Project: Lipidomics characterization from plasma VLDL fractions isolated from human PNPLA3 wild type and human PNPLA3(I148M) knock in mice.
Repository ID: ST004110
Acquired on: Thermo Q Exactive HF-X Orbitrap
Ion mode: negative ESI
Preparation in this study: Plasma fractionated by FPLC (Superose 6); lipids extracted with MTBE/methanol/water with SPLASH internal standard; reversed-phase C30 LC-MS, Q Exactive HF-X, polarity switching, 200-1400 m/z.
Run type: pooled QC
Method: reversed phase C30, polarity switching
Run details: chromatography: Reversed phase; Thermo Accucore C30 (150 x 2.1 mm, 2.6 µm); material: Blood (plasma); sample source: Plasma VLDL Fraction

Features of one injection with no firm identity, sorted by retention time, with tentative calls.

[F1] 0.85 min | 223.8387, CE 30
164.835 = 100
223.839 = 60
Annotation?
Reads as inorganic or metal-containing ion. The spectrum may be mixed.

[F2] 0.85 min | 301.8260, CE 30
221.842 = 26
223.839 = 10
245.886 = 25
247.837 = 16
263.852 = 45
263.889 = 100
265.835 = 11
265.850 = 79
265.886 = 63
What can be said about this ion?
Reads as inorganic or metal-containing ion. The spectrum may be mixed.

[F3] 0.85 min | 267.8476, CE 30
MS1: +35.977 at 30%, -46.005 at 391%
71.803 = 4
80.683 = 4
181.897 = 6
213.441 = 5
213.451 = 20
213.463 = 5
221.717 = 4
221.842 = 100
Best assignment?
Reads as inorganic or metal-containing ion.

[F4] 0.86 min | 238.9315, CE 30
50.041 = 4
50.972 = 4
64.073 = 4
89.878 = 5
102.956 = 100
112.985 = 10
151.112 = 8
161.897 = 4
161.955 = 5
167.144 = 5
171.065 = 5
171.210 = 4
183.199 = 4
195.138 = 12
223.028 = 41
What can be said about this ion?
Likely salt cluster ion: C3H3O6ClNa3-. The spectrum may be mixed.

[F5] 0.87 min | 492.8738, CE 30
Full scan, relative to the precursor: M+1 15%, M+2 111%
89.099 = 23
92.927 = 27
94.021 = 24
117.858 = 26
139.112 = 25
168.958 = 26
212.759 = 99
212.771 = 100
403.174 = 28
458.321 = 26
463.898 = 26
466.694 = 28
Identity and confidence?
Reads as inorganic or metal-containing ion.

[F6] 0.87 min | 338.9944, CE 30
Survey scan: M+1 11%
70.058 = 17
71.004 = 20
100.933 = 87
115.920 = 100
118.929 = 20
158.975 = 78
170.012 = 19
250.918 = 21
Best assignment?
Reads as inorganic or metal-containing ion.

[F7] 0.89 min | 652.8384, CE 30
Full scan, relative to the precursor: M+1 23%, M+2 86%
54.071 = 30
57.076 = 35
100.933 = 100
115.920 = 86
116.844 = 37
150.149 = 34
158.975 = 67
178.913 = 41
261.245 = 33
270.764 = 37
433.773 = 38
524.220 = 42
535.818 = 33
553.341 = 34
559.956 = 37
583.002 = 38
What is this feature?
Reads as inorganic or metal-containing ion.

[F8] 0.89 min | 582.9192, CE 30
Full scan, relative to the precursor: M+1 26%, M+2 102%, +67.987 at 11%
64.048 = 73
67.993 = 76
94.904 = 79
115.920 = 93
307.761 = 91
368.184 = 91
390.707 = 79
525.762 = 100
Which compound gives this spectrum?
Reads as inorganic or metal-containing ion.

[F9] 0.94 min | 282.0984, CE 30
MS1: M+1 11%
161.054 = 5
165.079 = 4 (C9H11NO2-•)
194.925 = 4
238.108 = 21 (C12H16NO4- (loss of CO2))
264.088 = 5 (C13H14NO5- (loss of H2O))
282.098 = 100 (C13H16NO6- (precursor))
What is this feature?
Ion C13H16NO6-, likely [M-H]- of C13H17NO6; structure open.

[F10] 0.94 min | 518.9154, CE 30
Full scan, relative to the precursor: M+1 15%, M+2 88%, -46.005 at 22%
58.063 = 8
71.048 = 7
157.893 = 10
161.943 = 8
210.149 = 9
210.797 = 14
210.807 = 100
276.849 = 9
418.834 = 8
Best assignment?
Reads as inorganic or metal-containing ion.

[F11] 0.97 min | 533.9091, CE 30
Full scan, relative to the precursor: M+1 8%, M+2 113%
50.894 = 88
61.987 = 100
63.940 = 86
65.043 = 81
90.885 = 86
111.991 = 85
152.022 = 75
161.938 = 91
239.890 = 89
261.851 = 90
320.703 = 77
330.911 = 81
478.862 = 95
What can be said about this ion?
Reads as inorganic or metal-containing ion.

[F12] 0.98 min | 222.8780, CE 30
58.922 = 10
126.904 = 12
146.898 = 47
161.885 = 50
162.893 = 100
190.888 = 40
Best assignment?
Reads as inorganic or metal-containing ion. The spectrum may be mixed.

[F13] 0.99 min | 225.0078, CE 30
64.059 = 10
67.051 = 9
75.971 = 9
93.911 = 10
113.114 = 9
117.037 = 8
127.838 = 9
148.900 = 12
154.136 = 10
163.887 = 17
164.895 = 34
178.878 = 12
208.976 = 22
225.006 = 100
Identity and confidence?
Reads as inorganic or metal-containing ion. The spectrum may be mixed.

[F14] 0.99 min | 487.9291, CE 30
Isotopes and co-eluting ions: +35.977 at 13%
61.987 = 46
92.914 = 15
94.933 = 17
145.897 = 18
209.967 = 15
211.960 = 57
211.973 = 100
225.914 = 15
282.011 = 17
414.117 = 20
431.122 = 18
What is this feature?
Reads as inorganic or metal-containing ion.

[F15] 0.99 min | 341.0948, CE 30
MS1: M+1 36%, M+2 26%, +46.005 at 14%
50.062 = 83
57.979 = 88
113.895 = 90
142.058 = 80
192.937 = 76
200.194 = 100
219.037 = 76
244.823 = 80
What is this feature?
Composition C20H18ClO3-; not identified further. Another ion of the same compound would help confirm this. Much of the strong signal is not assigned to this ion.

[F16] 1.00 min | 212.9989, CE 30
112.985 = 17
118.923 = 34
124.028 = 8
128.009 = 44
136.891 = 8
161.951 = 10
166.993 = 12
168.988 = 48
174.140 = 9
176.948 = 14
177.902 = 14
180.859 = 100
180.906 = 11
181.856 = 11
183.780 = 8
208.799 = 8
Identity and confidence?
Reads as inorganic or metal-containing ion. The spectrum may be mixed.
